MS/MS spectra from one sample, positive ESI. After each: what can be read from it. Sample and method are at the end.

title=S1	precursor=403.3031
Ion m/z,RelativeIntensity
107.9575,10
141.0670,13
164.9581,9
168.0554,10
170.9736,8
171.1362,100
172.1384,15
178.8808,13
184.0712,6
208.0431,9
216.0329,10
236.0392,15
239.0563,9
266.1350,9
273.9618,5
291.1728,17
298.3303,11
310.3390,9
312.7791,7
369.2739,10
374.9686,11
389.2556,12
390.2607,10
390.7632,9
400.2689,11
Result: Tentative composition C22H43O6+. This scan alone may not settle the call. Much of the strong signal is not assigned to this ion. Observed at 600 s.

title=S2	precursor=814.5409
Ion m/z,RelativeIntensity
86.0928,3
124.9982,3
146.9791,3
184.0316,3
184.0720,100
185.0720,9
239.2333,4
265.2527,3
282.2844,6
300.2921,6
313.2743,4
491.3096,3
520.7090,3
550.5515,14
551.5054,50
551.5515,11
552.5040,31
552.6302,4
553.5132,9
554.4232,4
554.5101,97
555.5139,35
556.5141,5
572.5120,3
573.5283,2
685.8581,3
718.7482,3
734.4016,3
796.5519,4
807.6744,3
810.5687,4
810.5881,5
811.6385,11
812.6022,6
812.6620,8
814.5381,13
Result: Tentatively the lipid PI-Cer 34:0;O4 (C40H80NO13P, [M+H]+). This scan alone may not settle the call. Observed at 625 s.
Assigned peaks: m/z 184.0720 C5H15NO4P+ | m/z 300.2921 C18H38NO2+ | m/z 313.2743 C19H37O3+ | m/z 551.5054 C35H67O4+ | m/z 814.5381 precursor

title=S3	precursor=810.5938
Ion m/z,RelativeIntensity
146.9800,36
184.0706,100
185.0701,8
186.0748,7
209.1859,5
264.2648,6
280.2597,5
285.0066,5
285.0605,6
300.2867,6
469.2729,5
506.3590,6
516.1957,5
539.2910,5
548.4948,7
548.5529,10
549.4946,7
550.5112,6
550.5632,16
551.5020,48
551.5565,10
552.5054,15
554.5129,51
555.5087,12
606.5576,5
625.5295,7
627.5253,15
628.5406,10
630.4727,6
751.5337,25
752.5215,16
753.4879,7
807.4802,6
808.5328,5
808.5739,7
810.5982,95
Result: The ion is C46H85NO8P+. Class: Glycerophospholipids. This scan alone may not settle the call. Observed at 630 s.
Assigned peaks: m/z 300.2867 C18H38NO2+ | m/z 469.2729 C25H42O6P+ | m/z 506.3590 C26H53NO6P+ | m/z 549.4946 C32H70O4P+ | m/z 551.5020 C35H67O4+ | m/z 551.5565 C40H71+ | m/z 554.5129 C34H68NO4+ | m/z 751.5337 C43H76O8P+ (loss of C3H9N) | m/z 752.5215 C42H75NO8P+ (loss of C4H10) | m/z 810.5982 precursor

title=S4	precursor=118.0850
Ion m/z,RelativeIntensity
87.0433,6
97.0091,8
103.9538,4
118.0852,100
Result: Tentative composition C5H12NO2+. This scan alone may not settle the call. Observed at 665 s.

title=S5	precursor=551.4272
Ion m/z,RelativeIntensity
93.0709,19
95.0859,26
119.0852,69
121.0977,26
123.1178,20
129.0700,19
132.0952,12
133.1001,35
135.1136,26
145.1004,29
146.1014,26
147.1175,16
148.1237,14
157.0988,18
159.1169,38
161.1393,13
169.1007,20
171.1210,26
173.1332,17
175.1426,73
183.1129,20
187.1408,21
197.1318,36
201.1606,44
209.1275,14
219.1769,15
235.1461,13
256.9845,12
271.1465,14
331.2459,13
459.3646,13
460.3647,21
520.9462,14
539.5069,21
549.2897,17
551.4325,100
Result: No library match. Formula: undetermined. Losses from the precursor: C3H9NO2 to 460.3647. Small ions: 161.1393 C6H17N4O+, 123.1178 C9H15+, 95.0859 C7H11+, 93.0709 C7H9+. Observed at 690 s.

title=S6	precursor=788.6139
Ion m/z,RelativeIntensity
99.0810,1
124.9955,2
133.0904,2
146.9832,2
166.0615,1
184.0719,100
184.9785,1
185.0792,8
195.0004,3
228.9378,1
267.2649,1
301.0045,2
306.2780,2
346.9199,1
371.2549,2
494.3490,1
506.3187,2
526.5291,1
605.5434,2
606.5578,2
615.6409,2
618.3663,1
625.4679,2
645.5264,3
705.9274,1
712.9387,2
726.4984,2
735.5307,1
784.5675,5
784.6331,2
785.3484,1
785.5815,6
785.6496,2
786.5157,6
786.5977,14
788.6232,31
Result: Ion C44H87NO8P+, likely [M+H]+ of C44H86NO8P; structure open. Class: Glycerophospholipids. Observed at 722 s.
Assigned peaks: m/z 184.0719 C5H15NO4P+ | m/z 185.0792 C9H13O4+ | m/z 788.6232 precursor

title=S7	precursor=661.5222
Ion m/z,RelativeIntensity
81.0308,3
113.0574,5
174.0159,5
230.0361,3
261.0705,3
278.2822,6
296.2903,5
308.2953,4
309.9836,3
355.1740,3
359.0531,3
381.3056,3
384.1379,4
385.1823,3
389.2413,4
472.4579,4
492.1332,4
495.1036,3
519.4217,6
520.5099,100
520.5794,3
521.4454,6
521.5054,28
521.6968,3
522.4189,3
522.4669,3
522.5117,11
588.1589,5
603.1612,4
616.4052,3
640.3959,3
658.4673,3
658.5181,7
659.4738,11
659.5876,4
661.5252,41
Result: Tentatively the lipid PE-Cer 34:1;O2 (C36H73N2O6P, [M+H]+). This scan alone may not settle the call. Observed at 724 s.
Assigned peaks: m/z 174.0159 C2H9NO6P+ | m/z 278.2822 C19H36N+ | m/z 308.2953 C20H38NO+ | m/z 519.4217 C29H60O5P+ (loss of C7H14N2O) | m/z 520.5099 C34H66NO2+ (loss of C2H8NO4P) | m/z 521.5054 C33H65N2O2+ (loss of C3H9O4P) | m/z 661.5252 precursor

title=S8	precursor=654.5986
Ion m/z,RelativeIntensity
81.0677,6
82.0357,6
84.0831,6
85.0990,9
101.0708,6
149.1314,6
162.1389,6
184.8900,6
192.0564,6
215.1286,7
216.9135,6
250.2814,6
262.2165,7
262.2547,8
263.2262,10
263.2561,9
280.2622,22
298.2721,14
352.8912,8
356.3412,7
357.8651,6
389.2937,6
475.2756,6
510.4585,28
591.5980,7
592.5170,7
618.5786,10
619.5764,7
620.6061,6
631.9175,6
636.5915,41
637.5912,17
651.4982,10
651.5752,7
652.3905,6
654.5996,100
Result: Tentative composition C40H80NO5+. This scan alone may not settle the call. Observed at 746 s.

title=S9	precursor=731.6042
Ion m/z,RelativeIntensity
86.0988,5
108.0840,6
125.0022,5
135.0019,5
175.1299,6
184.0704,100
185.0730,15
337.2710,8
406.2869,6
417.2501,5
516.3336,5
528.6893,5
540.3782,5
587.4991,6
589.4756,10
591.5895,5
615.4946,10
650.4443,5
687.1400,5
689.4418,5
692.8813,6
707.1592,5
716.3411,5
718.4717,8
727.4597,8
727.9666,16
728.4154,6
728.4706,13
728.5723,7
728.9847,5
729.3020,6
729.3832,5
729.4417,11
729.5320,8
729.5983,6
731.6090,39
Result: The ion is C41H84N2O6P+. Observed at 755 s.

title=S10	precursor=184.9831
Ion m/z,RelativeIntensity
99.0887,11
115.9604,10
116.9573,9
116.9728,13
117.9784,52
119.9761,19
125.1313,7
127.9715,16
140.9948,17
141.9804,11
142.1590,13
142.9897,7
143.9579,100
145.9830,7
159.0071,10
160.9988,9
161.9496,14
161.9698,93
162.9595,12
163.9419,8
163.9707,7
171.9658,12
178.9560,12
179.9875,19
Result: Likely inorganic or metal-containing ion. Observed at 755 s.

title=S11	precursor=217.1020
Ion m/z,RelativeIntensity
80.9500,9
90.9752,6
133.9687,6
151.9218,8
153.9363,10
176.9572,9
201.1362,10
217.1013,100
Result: Likely inorganic or metal-containing ion. This scan alone may not settle the call. Observed at 786 s.

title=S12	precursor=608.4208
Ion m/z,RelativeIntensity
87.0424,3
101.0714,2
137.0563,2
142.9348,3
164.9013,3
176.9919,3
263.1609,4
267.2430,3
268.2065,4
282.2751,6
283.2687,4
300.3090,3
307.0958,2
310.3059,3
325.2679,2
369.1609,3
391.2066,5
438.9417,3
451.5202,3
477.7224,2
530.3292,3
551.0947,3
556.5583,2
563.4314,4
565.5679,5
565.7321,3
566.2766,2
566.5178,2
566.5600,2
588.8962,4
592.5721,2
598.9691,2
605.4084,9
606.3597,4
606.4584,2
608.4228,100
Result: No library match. Formula: undetermined. Small ions: 101.0714 C4H9N2O+, 87.0424 C4H7O2+. Observed at 826 s.

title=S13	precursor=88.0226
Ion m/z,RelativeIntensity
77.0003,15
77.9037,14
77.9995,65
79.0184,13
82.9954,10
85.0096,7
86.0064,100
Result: The ion is C3H6NS+. This scan alone may not settle the call. Observed at 885 s.

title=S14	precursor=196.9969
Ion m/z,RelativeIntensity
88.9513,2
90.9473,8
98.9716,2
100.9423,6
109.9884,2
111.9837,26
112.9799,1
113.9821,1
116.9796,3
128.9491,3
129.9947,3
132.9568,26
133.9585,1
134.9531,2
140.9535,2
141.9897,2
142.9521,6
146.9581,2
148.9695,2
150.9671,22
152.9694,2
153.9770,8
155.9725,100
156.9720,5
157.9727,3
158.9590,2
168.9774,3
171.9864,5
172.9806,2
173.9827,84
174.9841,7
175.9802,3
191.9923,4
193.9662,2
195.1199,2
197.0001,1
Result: Likely inorganic or metal-containing ion. Observed at 898 s.

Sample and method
Organism or sample type: Mus musculus
Mass spectrometer: maXis
Preparation in this study: Feces extracted with ethanol-water (9:1), sulfadimethoxine internal standard; reverse-phase C18 LC-MS, ESI positive, maXis Impact HD.
Sample metadata: treatment: normal chow diet; extract: ethanol-water (9:1); strain: C57Bl/6; antibiotics: none; material: feces; genotype: wild type; health: NASH,lean, adenomas; method: reverse phase C18, ESI positive, maXis Impact HD; time: 11 months
Title: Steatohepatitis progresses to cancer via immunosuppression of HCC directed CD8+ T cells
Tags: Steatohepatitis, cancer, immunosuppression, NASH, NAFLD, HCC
